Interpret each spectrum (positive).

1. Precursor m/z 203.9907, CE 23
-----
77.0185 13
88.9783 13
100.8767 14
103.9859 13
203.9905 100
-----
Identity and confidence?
Reads as inorganic or metal-containing ion. Confidence 0.65. Retention time: 13 s.

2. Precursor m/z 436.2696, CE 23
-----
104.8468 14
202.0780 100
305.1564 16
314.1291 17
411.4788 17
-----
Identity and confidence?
Candidate ion formulas, none certain: C24H38NO6+, score 0.14. Retention time: 15 s.

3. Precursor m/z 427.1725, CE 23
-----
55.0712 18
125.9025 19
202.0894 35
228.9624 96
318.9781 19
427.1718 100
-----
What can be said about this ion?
Tentative composition C22H28NaO7+. Another ion of the same compound would help confirm this. Much of the strong signal is not assigned to this ion. Retention time: 21 s.

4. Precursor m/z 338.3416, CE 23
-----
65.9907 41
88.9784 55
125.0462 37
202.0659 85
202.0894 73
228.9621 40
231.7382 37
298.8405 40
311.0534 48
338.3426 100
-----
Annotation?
The ion is C22H44NO+. A better scan would help confirm this. Much of the strong signal is not assigned to this ion. Retention time: 23 s.

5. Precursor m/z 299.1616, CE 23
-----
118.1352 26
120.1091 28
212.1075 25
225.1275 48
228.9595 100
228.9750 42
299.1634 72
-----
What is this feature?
Tentative composition C17H24NaO3+. Another ion of the same compound would help confirm this. Much of the strong signal is not assigned to this ion. Retention time: 23 s.

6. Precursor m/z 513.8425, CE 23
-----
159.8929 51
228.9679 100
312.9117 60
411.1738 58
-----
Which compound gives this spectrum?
Reads as inorganic or metal-containing ion. Confidence 0.65. The spectrum may be mixed. Retention time: 29 s.

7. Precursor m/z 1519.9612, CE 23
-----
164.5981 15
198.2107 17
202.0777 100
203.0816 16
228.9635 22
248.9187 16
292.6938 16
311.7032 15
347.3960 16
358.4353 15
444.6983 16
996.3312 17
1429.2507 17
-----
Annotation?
Tentative composition C85H142NaO17P2+. Retention time: 32 s.

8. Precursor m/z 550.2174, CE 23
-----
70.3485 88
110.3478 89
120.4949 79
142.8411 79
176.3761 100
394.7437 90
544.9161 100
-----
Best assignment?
The ion is C26H42NNaO4PS2+. A better scan would help confirm this. Much of the strong signal is not assigned to this ion. Retention time: 39 s.

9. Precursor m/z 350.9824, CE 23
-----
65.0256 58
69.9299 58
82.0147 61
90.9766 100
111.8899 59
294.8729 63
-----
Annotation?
Reads as inorganic or metal-containing ion. Confidence 0.65. The spectrum may be mixed. Retention time: 40 s.

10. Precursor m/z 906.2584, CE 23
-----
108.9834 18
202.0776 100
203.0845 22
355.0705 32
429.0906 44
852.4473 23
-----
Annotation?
Reads as siloxane background ion. Confidence 0.95. Retention time: 48 s.

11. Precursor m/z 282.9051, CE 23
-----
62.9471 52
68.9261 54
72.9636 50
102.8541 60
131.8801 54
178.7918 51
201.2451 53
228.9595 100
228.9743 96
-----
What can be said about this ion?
Reads as inorganic or metal-containing ion. Confidence 0.65. Retention time: 53 s.

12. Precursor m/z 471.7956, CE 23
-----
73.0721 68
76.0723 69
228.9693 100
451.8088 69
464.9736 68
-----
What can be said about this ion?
Reads as inorganic or metal-containing ion. Confidence 0.65. Retention time: 67 s.

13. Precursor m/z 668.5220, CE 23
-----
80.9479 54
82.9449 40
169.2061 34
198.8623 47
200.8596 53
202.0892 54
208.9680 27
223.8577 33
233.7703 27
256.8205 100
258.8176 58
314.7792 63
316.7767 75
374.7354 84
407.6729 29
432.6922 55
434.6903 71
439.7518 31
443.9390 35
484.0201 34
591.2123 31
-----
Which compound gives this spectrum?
Reads as inorganic or metal-containing ion. Confidence 0.65. Retention time: 103 s.

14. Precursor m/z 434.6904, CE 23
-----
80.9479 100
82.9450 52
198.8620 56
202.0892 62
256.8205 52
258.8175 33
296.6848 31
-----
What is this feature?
Reads as inorganic or metal-containing ion. Confidence 0.80. Retention time: 117 s.

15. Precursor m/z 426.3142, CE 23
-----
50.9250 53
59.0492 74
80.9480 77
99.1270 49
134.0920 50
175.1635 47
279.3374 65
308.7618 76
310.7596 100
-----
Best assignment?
Tentative composition C21H45O8+. The selected precursor is its M+1 isotope peak. The spectrum may be mixed. Retention time: 122 s.

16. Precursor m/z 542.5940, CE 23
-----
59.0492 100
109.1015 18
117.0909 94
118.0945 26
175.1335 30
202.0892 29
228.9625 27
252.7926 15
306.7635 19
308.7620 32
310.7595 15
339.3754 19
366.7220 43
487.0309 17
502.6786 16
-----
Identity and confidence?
Unknown. Retention time: 123 s.

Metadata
Organism or sample type: Homo sapiens
Instrument: Thermo Orbitrap Exploris 240
Study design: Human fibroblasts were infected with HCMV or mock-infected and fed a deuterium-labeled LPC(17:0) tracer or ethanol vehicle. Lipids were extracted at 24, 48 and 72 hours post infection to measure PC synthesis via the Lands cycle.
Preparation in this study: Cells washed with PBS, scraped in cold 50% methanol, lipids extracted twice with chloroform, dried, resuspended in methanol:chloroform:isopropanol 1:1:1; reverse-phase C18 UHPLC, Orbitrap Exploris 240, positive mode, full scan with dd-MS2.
Sample: time: 24 hours post infection; strain: HFF-hTERT fibroblasts; material: cultured fibroblast cells; treatment: HCMV infection (TB40/E-GFP)
Dataset: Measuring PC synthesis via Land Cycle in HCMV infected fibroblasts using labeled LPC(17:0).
